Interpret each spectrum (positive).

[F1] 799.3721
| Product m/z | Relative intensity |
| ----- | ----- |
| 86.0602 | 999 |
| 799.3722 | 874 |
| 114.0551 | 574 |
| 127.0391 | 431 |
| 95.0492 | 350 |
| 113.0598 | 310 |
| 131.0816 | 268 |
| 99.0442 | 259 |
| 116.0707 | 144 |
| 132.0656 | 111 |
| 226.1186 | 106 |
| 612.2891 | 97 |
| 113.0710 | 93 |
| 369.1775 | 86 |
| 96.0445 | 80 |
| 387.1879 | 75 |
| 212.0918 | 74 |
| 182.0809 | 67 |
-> Low-mass fragments fit 132.0656 C5H10NO3+, 131.0816 C5H11N2O2+, 127.0391 C6H7O3+, 116.0707 C5H10NO2+, 114.0551 C5H8NO2+, 113.0710 C5H9N2O+, 113.0598 C6H9O2+, 99.0442 C5H7O2+, 96.0445 C5H6NO+, 95.0492 C6H7O+, 86.0602 C4H8NO+. No confident formula. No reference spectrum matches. tR 2.2 min.

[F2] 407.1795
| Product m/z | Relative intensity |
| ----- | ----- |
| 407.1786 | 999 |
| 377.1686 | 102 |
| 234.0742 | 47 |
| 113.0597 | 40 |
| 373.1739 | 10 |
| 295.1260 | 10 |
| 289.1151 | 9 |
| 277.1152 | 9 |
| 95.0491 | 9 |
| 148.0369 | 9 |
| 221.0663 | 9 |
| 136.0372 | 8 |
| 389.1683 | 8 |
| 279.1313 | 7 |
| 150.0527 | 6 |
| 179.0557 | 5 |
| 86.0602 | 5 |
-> Neutral losses: CH2O to 377.1686. Candidate ion formulas, none certain: C18H28N2NaO7+ 0.74. Top candidate: [M+Na]+ of C18H28N2O7. Assuming C18H28N2NaO7+: fragments: 389.1683 C18H26N2NaO6+, 377.1686 C17H26N2NaO6+, 295.1260 C12H20N2NaO5+, 289.1151 C13H18N2NaO4+, 279.1313 C12H20N2NaO4+, 277.1152 C12H18N2NaO4+, 234.0742 C10H13NNaO4+, 221.0663 C8H13O7+, 179.0557 C6H11O6+, 150.0527 C6H9NNaO2+, 148.0369 C6H7NNaO2+, 136.0372 C5H7NNaO2+, 113.0597 C6H9O2+, 95.0491 C6H7O+, 86.0602 C4H8NO+. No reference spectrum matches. tR 2.2 min.

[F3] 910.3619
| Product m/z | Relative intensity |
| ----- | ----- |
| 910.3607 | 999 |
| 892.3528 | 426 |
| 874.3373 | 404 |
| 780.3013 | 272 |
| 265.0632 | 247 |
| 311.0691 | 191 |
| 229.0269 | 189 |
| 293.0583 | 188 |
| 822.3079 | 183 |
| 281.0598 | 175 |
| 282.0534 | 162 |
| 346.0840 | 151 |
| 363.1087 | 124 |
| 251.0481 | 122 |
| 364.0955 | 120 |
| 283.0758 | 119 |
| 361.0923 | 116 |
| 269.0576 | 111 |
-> Neutral losses: H2O to 892.3528. No confident formula. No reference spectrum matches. tR 2.2 min.

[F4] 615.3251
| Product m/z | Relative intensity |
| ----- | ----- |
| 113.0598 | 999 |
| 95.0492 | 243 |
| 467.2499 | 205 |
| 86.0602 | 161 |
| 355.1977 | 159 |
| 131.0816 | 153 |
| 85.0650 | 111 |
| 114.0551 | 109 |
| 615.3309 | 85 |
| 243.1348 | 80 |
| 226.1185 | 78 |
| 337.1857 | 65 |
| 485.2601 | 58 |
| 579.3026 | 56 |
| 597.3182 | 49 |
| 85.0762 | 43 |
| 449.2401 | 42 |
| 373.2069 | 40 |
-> Candidate ion formulas, none certain: C28H47N4O11+ 0.76. Top candidate: [M+H]+ of C28H46N4O11. Assuming C28H47N4O11+: main product ions: 579.3026 C28H43N4O9+, 485.2601 C22H37N4O8+, 373.2069 C15H33O10+, 337.1857 C15H29O8+, 243.1348 C11H19N2O4+, 226.1185 C10H16N3O3+, 131.0816 C5H11N2O2+, 114.0551 C5H8NO2+, 113.0598 C6H9O2+, 95.0492 C6H7O+, 86.0602 C4H8NO+, 85.0762 C4H9N2+, 85.0650 C5H9O+. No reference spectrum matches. tR 2.2 min.

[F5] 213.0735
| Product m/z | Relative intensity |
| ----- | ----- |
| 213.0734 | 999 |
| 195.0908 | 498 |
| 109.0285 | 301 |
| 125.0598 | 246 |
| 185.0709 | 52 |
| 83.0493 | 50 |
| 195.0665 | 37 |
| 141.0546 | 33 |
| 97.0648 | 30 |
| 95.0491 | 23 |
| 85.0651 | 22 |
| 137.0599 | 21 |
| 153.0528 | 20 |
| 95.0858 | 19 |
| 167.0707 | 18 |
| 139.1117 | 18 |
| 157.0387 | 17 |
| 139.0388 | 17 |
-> Low-mass fragments fit 141.0546 C7H9O3+, 97.0648 C6H9O+, 83.0493 C5H7O+. No confident formula. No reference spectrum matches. tR 2.2 min.

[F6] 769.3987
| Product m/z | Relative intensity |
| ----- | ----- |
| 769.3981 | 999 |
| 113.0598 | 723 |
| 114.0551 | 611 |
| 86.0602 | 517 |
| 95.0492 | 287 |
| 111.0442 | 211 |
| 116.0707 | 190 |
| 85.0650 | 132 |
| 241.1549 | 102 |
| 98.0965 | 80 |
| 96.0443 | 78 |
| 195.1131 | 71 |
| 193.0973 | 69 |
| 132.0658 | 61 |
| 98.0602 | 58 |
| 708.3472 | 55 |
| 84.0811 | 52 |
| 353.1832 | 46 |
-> Low-mass fragments fit 132.0658 C5H10NO3+, 116.0707 C5H10NO2+, 114.0551 C5H8NO2+, 113.0598 C6H9O2+, 111.0442 C6H7O2+, 98.0965 C6H12N+, 98.0602 C5H8NO+, 96.0443 C5H6NO+, 95.0492 C6H7O+, 86.0602 C4H8NO+, 85.0650 C5H9O+, 84.0811 C5H10N+. No confident formula. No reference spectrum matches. tR 2.3 min.

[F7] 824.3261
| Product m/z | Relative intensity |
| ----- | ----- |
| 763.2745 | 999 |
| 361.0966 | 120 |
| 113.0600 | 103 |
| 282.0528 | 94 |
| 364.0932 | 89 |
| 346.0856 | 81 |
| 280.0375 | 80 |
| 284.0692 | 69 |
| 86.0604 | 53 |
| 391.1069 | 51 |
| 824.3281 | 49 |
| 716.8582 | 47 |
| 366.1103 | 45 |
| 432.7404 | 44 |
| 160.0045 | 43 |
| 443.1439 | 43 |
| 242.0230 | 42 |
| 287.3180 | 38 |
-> Low-mass fragments fit 113.0600 C6H9O2+, 86.0604 C4H8NO+. No confident formula. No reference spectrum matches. tR 2.2 min.

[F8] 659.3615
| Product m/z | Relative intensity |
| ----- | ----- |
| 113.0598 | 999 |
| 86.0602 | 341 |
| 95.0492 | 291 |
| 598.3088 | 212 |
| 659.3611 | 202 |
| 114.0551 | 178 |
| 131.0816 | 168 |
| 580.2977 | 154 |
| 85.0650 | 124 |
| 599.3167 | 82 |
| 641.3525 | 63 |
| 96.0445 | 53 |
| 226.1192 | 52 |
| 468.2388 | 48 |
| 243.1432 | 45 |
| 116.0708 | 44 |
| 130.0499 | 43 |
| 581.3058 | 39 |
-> Candidate ion formulas, none certain: C29H51N6O11+ 0.74. Top candidate: [M+H]+ of C29H50N6O11. Assuming C29H51N6O11+: fragments: 641.3525 C29H49N6O10+, 598.3088 C27H44N5O10+, 580.2977 C27H42N5O9+, 226.1192 C10H16N3O3+, 131.0816 C5H11N2O2+, 130.0499 C5H8NO3+, 116.0708 C5H10NO2+, 114.0551 C5H8NO2+, 113.0598 C6H9O2+, 96.0445 C5H6NO+, 95.0492 C6H7O+, 86.0602 C4H8NO+, 85.0650 C5H9O+. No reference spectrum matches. tR 2.2 min.

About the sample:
Organism or sample type: Eutypa lata
Instrument: Q Exactive
Preparation in this study: Fungal culture extracts analysed by LC-MS on a Q Exactive.
Extract: culture extract
Title: Fungal siderophores with iron-addition
Repository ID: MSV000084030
